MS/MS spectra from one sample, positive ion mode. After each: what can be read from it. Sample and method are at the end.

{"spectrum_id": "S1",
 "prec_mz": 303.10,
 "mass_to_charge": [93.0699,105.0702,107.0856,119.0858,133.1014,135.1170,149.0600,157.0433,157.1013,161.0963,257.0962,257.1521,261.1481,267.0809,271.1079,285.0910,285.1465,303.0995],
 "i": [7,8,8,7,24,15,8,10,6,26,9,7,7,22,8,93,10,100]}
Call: Small ions: 157.1013 C12H13+, 135.1170 C10H15+, 133.1014 C10H13+, 119.0858 C9H11+, 107.0856 C8H11+, 105.0702 C8H9+, 93.0699 C7H9+. Retention 297 s.

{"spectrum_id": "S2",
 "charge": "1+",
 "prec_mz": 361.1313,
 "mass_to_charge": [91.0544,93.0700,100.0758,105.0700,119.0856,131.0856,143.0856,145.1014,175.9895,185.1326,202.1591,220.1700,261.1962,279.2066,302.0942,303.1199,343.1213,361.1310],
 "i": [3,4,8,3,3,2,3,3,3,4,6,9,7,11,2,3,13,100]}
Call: Small ions: 145.1014 C11H13+, 143.0856 C11H11+, 131.0856 C10H11+, 119.0856 C9H11+, 105.0700 C8H9+, 100.0758 C5H10NO+, 93.0700 C7H9+, 91.0544 C7H7+. Often a marker: 91.0544 (benzyl or tropylium); isomers are possible. Retention 298 s.

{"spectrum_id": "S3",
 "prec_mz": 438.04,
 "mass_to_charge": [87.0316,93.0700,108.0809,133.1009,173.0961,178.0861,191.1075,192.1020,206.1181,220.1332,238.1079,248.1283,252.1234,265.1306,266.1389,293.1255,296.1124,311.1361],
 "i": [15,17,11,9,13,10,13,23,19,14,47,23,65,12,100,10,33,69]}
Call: Small ions: 133.1009 C10H13+, 108.0809 C7H10N+, 93.0700 C7H9+. Retention 298 s.

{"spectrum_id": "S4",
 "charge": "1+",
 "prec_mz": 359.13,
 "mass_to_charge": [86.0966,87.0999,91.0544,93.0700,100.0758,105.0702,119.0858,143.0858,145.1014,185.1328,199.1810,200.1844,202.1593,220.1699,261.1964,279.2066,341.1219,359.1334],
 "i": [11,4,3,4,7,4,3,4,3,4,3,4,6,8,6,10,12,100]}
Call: Small ions: 145.1014 C11H13+, 143.0858 C11H11+, 119.0858 C9H11+, 105.0702 C8H9+, 100.0758 C5H10NO+, 93.0700 C7H9+, 91.0544 C7H7+, 86.0966 C5H12N+. Often a marker: 91.0544 (benzyl or tropylium), 86.0966 (leucine or isoleucine immonium); isomers are possible. Retention 299 s.

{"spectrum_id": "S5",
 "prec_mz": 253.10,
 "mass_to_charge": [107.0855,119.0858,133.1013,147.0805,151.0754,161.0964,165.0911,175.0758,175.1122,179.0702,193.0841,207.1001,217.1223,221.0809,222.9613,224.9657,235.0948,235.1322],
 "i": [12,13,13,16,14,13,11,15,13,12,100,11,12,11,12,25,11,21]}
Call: Small ions: 133.1013 C10H13+, 119.0858 C9H11+, 107.0855 C8H11+. Retention 299 s.

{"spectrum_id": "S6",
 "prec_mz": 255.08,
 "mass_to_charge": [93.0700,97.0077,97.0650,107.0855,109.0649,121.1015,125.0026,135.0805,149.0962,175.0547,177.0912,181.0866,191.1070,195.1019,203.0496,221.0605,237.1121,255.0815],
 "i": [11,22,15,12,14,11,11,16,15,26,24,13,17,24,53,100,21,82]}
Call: Probably not a sample metabolite as such: calcium adduct ion, CaC13H15N2O+. (p = 0.61). Retention 300 s.

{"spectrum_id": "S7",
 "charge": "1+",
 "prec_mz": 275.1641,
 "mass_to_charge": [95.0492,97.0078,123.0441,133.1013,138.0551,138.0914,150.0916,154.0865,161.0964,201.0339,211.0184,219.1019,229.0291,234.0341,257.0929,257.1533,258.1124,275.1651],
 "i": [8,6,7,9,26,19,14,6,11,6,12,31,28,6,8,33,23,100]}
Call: Small ions: 138.0914 C8H12NO+, 133.1013 C10H13+, 123.0441 C7H7O2+, 95.0492 C6H7O+. Retention 301 s.

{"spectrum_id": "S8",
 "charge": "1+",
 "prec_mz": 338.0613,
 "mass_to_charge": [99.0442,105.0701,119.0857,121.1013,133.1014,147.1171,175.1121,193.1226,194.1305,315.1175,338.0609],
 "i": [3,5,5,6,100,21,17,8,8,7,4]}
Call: Small ions: 133.1014 C10H13+, 121.1013 C9H13+. Retention 304 s.

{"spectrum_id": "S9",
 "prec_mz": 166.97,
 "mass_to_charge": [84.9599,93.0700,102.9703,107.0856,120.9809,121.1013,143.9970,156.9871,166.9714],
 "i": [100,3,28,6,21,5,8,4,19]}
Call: Reads as inorganic or metal-containing ion. (p = 0.80). Retention 304 s.

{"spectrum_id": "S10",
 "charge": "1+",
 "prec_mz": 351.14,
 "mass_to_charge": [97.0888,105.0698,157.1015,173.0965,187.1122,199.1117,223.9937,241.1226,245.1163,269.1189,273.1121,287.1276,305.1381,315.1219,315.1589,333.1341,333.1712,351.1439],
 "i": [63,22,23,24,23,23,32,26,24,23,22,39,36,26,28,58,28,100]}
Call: Small ions: 157.1015 C12H13+, 105.0698 C8H9+. Retention 305 s.

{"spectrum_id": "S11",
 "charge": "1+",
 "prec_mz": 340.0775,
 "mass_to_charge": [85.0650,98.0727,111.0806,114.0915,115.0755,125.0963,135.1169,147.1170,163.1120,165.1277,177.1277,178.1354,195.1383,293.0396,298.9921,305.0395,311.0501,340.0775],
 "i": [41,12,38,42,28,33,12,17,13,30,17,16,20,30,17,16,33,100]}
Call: Small ions: 135.1169 C10H15+, 125.0963 C8H13O+, 115.0755 C6H11O2+, 114.0915 C6H12NO+, 111.0806 C7H11O+, 85.0650 C5H9O+. Retention 307 s.

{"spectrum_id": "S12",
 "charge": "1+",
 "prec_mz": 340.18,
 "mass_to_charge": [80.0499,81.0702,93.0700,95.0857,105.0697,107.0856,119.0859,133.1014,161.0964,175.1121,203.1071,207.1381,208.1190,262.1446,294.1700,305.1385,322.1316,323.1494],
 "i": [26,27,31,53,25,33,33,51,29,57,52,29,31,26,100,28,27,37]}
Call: Probably not a sample metabolite as such: calcium adduct ion, CaC17H29N2ONa+. (p = 0.53). Retention 310 s.

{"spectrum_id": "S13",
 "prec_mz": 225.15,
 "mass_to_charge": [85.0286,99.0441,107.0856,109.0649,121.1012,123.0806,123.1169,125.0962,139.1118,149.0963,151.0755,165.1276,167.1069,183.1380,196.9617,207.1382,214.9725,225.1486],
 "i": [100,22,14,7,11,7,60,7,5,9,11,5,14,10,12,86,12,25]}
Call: Small ions: 165.1276 C11H17O+, 149.0963 C10H13O+, 139.1118 C9H15O+, 125.0962 C8H13O+, 123.1169 C9H15+, 123.0806 C8H11O+, 121.1012 C9H13+, 109.0649 C7H9O+, 107.0856 C8H11+, 99.0441 C5H7O2+, 85.0286 C4H5O2+. Retention 310 s.

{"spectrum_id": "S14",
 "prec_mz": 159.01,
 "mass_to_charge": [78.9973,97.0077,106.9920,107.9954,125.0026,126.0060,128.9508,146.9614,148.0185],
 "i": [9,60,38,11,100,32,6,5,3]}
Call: Probably not a sample metabolite as such: calcium adduct ion, CaC6H5N3+. (p = 0.62). Retention 311 s.

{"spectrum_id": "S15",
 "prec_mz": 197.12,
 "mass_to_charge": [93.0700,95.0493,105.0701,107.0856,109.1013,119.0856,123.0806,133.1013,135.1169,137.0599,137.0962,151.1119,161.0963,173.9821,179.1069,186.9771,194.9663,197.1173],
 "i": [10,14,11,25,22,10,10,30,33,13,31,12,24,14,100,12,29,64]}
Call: Unassigned. Retention 312 s.

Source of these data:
Species named by the depositors: Pseudonitzschia
Instrument: Q-Exactive
Study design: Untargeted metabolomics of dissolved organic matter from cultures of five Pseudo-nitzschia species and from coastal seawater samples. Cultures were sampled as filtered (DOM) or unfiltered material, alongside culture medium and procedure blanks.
Extract: unfiltered
Setting: coastal seawater site
Material: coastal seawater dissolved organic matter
Title: Pseudonitzschia Metabolomes
Tags: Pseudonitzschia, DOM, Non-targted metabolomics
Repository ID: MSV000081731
